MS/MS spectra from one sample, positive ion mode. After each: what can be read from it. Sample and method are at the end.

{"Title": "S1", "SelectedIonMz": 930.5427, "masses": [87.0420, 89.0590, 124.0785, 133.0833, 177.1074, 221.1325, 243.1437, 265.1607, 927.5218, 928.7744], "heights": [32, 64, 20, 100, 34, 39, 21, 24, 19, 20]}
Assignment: Tentative composition C47H80NO17+. This ion alone may not settle the call. Much of the strong signal is not assigned to this ion. RT 260 s.

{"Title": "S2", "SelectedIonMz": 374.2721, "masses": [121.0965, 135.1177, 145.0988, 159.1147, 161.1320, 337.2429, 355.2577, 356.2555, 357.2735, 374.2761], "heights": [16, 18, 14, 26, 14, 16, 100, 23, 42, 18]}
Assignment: Tentative composition C23H36NO3+. This scan alone may not settle the call. Much of the strong signal is not assigned to this ion. RT 265 s.

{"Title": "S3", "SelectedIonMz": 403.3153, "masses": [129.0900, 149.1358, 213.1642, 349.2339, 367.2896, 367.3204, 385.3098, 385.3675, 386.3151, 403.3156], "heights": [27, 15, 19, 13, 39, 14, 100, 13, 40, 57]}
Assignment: Tentative composition C21H43N2O5+. This scan alone may not settle the call. Estimated probability 0.70. RT 267 s.
Fragment ions: m/z 129.0900 C7H13O2+; m/z 213.1642 C16H21+; m/z 385.3098 C21H41N2O4+; m/z 403.3156 precursor

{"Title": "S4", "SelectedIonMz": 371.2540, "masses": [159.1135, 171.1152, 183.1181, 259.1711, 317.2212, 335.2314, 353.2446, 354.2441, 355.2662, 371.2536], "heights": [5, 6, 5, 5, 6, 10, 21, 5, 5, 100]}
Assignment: Tentative composition C22H36NaO3+. This scan alone may not settle the call. Estimated probability 0.76. RT 268 s.
Fragment ions: m/z 183.1181 C14H15+; m/z 259.1711 C17H23O2+; m/z 353.2446 C22H34NaO2+; m/z 371.2536 precursor

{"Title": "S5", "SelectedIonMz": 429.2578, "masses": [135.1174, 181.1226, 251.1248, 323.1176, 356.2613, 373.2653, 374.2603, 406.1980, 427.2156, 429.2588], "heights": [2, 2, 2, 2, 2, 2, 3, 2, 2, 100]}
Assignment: Tentative composition C24H38NaO5+. This scan alone may not settle the call. RT 270 s.

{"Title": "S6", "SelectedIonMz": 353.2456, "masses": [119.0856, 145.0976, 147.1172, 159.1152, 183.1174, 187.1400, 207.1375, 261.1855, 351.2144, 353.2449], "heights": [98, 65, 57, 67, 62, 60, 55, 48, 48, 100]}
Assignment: Tentative composition C24H33O2+. This scan alone may not settle the call. RT 270 s.

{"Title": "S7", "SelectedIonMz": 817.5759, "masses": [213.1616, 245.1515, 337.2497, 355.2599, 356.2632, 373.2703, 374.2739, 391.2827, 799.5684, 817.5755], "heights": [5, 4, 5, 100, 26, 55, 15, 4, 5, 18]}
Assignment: Tentative composition C48H81O10+. Estimated probability 0.72. RT 271 s.
Fragment ions: m/z 213.1616 C16H21+; m/z 245.1515 C16H21O2+; m/z 337.2497 C24H33O+; m/z 355.2599 C24H35O2+; m/z 373.2703 C24H37O3+; m/z 391.2827 C24H39O4+; m/z 799.5684 C48H79O9+; m/z 817.5755 precursor
Chance of each structure for C24H40O5 [2M+H]+: cholic acid, CC(CCC(=O)O)C1CCC2C3C(O)CC4CC(O)CCC4(C)C3CC(O)C12C, p=30%; not listed, p=70%

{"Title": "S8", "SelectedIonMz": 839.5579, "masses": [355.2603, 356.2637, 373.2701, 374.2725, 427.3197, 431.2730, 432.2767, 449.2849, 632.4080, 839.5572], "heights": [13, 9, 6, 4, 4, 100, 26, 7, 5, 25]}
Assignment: Tentative composition C48H80NaO10+. This scan alone may not settle the call. Estimated probability 0.87. RT 273 s.

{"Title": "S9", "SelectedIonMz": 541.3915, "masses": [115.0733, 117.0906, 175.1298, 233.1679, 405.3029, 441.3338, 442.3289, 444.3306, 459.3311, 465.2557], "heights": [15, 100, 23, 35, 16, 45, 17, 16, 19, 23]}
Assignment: Composition C27H57O10+; not identified further. This scan alone may not settle the call. Much of the strong signal is not assigned to this ion. RT 274 s.

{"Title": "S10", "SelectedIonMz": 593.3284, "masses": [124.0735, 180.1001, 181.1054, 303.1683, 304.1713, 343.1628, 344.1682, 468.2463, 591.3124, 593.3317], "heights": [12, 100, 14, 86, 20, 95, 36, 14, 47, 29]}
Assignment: Tentative composition C33H45N4O6+. This scan alone may not settle the call. Estimated probability 0.84. RT 277 s.
Fragment ions: m/z 468.2463 C26H34N3O5+; m/z 593.3317 precursor
Chance of each structure for C33H44N4O6 [M+H]+: Urobilinogen, CCC1=C(C)C(Cc2[nH]c(Cc3[nH]c(CC4NC(=O)C(C)=C4CC)c(C)c3CCC(=O)O)c(CCC(=O)O)c2C)NC1=O, p=34%; CCC=C(C)C(Cc1[nH]c(C=C2N=C(CC3NC(=O)C(C)=C3CC)C(C)=C2CCC(=O)O)c(CCC(=O)O)c1C)NC=O, p=3%; CCC1=C(C)C(Cc2[nH]c(Cc3[nH]c(CC4NC(=O)C(CC)=C4C)c(C)c3CCC(=O)O)c(CCC(=O)O)c2C)NC1=O, p=3%; CCC1=C(C)C(Cc2[nH]c(Cc3[nH]c(C=C4NC(=O)C(C)C4CC)c(C)c3CCC(=O)O)c(CCC(=O)O)c2C)NC1=O, p=3%; not listed, p=57%

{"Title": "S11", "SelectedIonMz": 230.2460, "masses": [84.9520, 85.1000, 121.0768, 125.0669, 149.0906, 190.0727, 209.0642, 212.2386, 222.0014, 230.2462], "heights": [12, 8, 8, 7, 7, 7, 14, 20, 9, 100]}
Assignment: Composition C14H32NO+; not identified further. This scan alone may not settle the call. RT 278 s.

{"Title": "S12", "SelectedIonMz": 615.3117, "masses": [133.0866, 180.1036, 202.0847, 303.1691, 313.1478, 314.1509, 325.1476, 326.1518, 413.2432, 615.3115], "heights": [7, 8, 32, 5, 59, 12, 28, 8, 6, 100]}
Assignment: Tentatively Urobilinogen, CCC1=C(C)C(Cc2[nH]c(Cc3[nH]c(CC4NC(=O)C(C)=C4CC)c(C)c3CCC(=O)O)c(CCC(=O)O)c2C)NC1=O (C33H44N4O6, [M+Na]+). Estimated probability 0.62. RT 279 s.
Fragment ions: m/z 180.1036 C10H14NO2+; m/z 615.3115 precursor
Chance of each structure for C33H44N4O6 [M+Na]+: Urobilinogen, CCC1=C(C)C(Cc2[nH]c(Cc3[nH]c(CC4NC(=O)C(C)=C4CC)c(C)c3CCC(=O)O)c(CCC(=O)O)c2C)NC1=O, p=62%; CCC1=C(C)C(Cc2[nH]c(Cc3[nH]c(CC4NC(=O)C(CC)=C4C)c(C)c3CCC(=O)O)c(CCC(=O)O)c2C)NC1=O, p=9%; not listed, p=29%

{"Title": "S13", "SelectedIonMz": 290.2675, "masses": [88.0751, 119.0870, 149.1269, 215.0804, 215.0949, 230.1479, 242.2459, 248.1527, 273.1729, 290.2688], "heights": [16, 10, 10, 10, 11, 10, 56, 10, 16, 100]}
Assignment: Tentative composition C16H36NO3+. This scan alone may not settle the call. RT 283 s.

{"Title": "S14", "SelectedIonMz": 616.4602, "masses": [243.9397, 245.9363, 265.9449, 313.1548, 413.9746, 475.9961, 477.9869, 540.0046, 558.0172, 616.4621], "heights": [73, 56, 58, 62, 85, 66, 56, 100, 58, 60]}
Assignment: Tentative composition C30H66NO11+. This scan alone may not settle the call. Much of the strong signal is not assigned to this ion. RT 290 s.

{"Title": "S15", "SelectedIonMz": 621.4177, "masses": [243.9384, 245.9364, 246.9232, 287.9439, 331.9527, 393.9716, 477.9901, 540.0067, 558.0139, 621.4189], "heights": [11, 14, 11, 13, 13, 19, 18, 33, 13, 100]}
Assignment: Composition C30H62NaO11+; not identified further. This ion alone may not settle the call. Much of the strong signal is not assigned to this ion. RT 290 s.

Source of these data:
Sample origin: Homo sapiens
MS platform: impact
Extract: ethanol-water (9:1)
Method: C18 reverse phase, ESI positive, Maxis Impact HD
Time: day 0
Clinical group: healthy
Material: feces
Project: Malawi Legume Study
